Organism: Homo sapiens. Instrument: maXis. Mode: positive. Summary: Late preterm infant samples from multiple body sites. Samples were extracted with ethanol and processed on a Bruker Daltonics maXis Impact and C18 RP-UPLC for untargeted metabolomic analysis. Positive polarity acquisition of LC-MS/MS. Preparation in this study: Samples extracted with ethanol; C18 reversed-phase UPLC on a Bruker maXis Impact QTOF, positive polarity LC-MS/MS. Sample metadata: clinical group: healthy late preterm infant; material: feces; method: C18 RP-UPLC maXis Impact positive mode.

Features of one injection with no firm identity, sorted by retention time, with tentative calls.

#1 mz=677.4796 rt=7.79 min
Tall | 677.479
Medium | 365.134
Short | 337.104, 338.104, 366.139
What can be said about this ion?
Best ion formula, uncertain: C34H70NaO11+. This ion alone may not settle the call.

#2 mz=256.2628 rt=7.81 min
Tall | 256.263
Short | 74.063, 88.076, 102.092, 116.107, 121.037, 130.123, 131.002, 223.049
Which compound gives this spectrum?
Tentatively Palmitamide, CCCCCCCCCCCCCCCC(N)=O or a related isomer (C16H33NO, [M+H]+). Likely class: Fatty Acyls.
Assigned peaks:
- 88.076 = C4H10NO+ loss of C12H24
- 102.092 = C5H12NO+ loss of C11H22
- 116.107 = C6H14NO+ loss of C10H20
- 130.123 = C7H16NO+ loss of C9H18
- 256.263 = C16H34NO+ precursor
Ranked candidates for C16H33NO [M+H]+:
- Palmitamide, CCCCCCCCCCCCCCCC(N)=O 48%
- N-methylpentadecanamide, CCCCCCCCCCCCCCC(=O)NC 5%
- other 47%

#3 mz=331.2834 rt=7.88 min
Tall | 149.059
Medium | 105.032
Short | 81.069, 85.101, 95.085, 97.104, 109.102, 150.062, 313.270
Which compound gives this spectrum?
Composition C19H39O4+; not identified further.

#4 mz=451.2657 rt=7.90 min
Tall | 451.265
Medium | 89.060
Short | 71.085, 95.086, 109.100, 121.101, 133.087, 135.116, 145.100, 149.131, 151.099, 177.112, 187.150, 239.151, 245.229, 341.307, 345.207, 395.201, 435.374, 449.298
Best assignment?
C23H40NaO7+; most likely C23H40O7 as [M+Na]+. No structure assigned. This ion alone may not settle the call.
Assigned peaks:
- 71.085 = C5H11+
- 89.060 = C4H9O2+
- 95.086 = C7H11+
- 121.101 = C9H13+
- 133.087 = C6H13O3+
- 135.116 = C10H15+
- 177.112 = C8H17O4+
- 187.150 = C14H19+
- 345.207 = C21H29O4+ loss of C2H11NaO3
- 395.201 = C19H32NaO7+ loss of C4H8
- 451.265 = C23H40NaO7+ precursor

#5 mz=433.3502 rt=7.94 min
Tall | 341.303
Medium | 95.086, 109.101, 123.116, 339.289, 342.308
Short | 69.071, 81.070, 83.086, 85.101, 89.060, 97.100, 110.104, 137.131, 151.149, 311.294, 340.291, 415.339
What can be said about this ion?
Tentatively 3-(2,3-Dihydroxypropoxy)-2-hydroxypropyl stearate, CCCCCCCCCCCCCCCCCC(=O)OCC(O)COCC(O)CO or a related isomer (C24H48O6, [M+H]+). Likely class: Glycerolipids. This scan alone may not settle the call.
Assigned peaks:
- 69.071 = C5H9+
- 81.070 = C6H9+
- 83.086 = C6H11+
- 85.101 = C6H13+
- 95.086 = C7H11+
- 97.100 = C7H13+
- 109.101 = C8H13+
- 123.116 = C9H15+
- 137.131 = C10H17+
- 151.149 = C11H19+
- 311.294 = C20H39O2+ loss of C4H10O4
- 339.289 = C21H39O3+ loss of C3H10O3
- 341.303 = C21H41O3+ loss of C3H8O3
- 415.339 = C24H47O5+ loss of H2O
Ranked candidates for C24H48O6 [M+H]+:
- 3-(2,3-Dihydroxypropoxy)-2-hydroxypropyl stearate, CCCCCCCCCCCCCCCCCC(=O)OCC(O)COCC(O)CO 50%
- [2-(2,3-dihydroxypropoxy)-3-hydroxypropyl] octadecanoate, CCCCCCCCCCCCCCCCCC(=O)OCC(CO)OCC(O)CO 8%
- CC(C)CCCCCCCCCCCCCCC(=O)OCC(O)COCC(O)CO 3%
- CCCCCCCCCCCCCCCCCC(=O)OC(CO)COCC(O)CO 3%
- other 36%

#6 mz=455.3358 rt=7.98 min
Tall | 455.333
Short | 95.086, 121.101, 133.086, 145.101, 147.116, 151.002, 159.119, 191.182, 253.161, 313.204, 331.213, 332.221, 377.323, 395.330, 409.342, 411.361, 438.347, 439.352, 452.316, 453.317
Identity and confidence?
Best ion formula, uncertain: C24H48NaO6+. This ion alone may not settle the call.

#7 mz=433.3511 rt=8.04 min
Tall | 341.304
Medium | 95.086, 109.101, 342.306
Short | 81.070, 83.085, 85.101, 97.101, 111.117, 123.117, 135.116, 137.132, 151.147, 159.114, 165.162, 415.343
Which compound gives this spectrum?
Tentatively 3-(2,3-Dihydroxypropoxy)-2-hydroxypropyl stearate, CCCCCCCCCCCCCCCCCC(=O)OCC(O)COCC(O)CO or a related isomer (C24H48O6, [M+H]+). Likely class: Glycerolipids.
Assigned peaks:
- 81.070 = C6H9+
- 83.085 = C6H11+
- 85.101 = C6H13+
- 95.086 = C7H11+
- 97.101 = C7H13+
- 109.101 = C8H13+
- 111.117 = C8H15+
- 123.117 = C9H15+
- 135.116 = C10H15+
- 137.132 = C10H17+
- 151.147 = C11H19+
- 165.162 = C12H21+
- 341.304 = C21H41O3+ loss of C3H8O3
- 415.343 = C24H47O5+ loss of H2O
Ranked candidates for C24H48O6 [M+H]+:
- 3-(2,3-Dihydroxypropoxy)-2-hydroxypropyl stearate, CCCCCCCCCCCCCCCCCC(=O)OCC(O)COCC(O)CO 53%
- [2-(2,3-dihydroxypropoxy)-3-hydroxypropyl] octadecanoate, CCCCCCCCCCCCCCCCCC(=O)OCC(CO)OCC(O)CO 9%
- CC(C)CCCCCCCCCCCCCCC(=O)OCC(O)COCC(O)CO 4%
- CCCCCCCCCCCCCCCCCC(=O)OC(CO)COCC(O)CO 3%
- other 31%

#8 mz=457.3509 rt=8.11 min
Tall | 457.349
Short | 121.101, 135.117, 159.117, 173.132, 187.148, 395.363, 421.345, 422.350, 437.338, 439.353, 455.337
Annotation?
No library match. Formula: undetermined. Fragments with one fitting formula: 159.117 C12H15+, 135.117 C10H15+.

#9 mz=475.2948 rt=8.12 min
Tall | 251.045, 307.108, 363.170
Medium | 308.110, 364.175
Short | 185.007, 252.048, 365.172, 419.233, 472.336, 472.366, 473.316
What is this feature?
C28H44O4P+; most likely C28H43O4P as [M+H]+. No structure assigned. Likely class: Organic phosphoric acids and derivatives.
Assigned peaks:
- 251.045 = C12H12O4P+
- 307.108 = C16H20O4P+ loss of C12H24
- 363.170 = C20H28O4P+ loss of C8H16
- 419.233 = C24H36O4P+ loss of C4H8
Ranked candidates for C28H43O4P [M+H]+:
- bis(2,4-ditert-butylphenyl) hydrogen phosphate, CC(C)(C)c1ccc(OP(=O)(O)Oc2ccc(C(C)(C)C)cc2C(C)(C)C)c(C(C)(C)C)c1 30%
- bis(2,6-ditert-butylphenyl) hydrogen phosphate, CC(C)(C)c1cccc(C(C)(C)C)c1OP(=O)(O)Oc1c(C(C)(C)C)cccc1C(C)(C)C 7%
- CC(C)(C)CC(C)(C)c1ccc(OP(=O)(O)Oc2ccc(C(C)(C)CC(C)(C)C)cc2)cc1 4%
- bis(3,5-ditert-butylphenyl) hydrogen phosphate, CC(C)(C)c1cc(OP(=O)(O)Oc2cc(C(C)(C)C)cc(C(C)(C)C)c2)cc(C(C)(C)C)c1 3%
- other 56%

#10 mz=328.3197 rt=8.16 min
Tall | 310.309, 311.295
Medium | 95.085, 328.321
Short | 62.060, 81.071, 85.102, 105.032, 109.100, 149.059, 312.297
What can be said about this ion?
Tentatively NAE 18:0, CCCCCCCCCCCCCCCCCC(=O)NCCO or a related isomer (C20H41NO2, [M+H]+).
Assigned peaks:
- 62.060 = C2H8NO+
- 81.071 = C6H9+
- 85.102 = C6H13+
- 95.085 = C7H11+
- 109.100 = C8H13+
- 310.309 = C20H40NO+ loss of H2O
- 311.295 = C20H39O2+ loss of NH3
- 328.321 = C20H42NO2+ precursor
Ranked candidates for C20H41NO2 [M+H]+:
- NAE 18:0, CCCCCCCCCCCCCCCCCC(=O)NCCO 37%
- other 63%

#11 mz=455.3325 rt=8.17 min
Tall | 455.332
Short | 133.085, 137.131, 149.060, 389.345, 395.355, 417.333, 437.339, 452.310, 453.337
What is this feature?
Composition C24H48NaO6+; not identified further. This ion alone may not settle the call.

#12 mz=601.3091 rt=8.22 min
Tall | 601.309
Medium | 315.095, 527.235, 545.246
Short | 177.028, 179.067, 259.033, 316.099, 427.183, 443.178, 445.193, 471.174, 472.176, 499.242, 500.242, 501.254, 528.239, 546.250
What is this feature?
C28H51NaO10P+; most likely C28H51O10P as [M+Na]+. No structure assigned.
Assigned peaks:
- 177.028 = C4H11NaO4P+
- 179.067 = C8H12NaO3+
- 427.183 = C19H33NaO7P+ loss of C9H18O3
- 443.178 = C19H33NaO8P+ loss of C9H18O2
- 471.174 = C20H33NaO9P+ loss of C8H18O
- 501.254 = C23H43NaO8P+ loss of C5H8O2
- 527.235 = C24H41NaO9P+ loss of C4H10O
- 545.246 = C24H43NaO10P+ loss of C4H8
- 601.309 = C28H51NaO10P+ precursor

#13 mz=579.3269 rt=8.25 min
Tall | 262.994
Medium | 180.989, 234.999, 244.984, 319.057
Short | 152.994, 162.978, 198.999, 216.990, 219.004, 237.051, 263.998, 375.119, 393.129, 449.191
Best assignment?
Best ion formula, uncertain: C28H52O10P+.
Assigned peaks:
- 152.994 = C3H6O5P+
- 162.978 = C4H4O5P+
- 180.989 = C4H6O6P+
- 198.999 = C4H8O7P+
- 216.990 = C7H6O6P+
- 219.004 = C7H8O6P+
- 234.999 = C7H8O7P+
- 237.051 = C8H14O6P+
- 244.984 = C8H6O7P+
- 262.994 = C8H8O8P+
- 393.129 = C16H26O9P+ loss of C12H26O
- 449.191 = C20H34O9P+ loss of C8H18O

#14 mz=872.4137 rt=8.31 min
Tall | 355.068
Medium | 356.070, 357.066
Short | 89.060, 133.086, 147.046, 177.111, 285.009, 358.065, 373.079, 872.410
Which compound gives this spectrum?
Likely siloxane background ion.

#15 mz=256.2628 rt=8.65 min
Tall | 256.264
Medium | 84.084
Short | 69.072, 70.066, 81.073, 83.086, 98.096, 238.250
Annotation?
Composition C16H34NO+; not identified further. This scan alone may not settle the call.
